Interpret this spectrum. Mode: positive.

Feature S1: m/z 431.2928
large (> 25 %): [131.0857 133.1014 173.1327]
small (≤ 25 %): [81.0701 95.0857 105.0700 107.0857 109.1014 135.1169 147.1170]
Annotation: Ranked ion formulas (unconfirmed): C30H39O2+ (100% of fragment height). If C30H39O2+: fragments: 173.1327 C13H17+, 131.0857 C10H11+, 109.1014 C8H13+, 107.0857 C8H11+, 105.0700 C8H9+, 95.0857 C7H11+, 81.0701 C6H9+. RT 286 s.

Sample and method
Source given for the study: environmental samples
Instrument: Q Exactive
Preparation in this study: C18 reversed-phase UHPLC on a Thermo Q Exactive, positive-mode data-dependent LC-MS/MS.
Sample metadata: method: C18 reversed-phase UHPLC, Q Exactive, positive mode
Study: EMP 500 Metabolomics
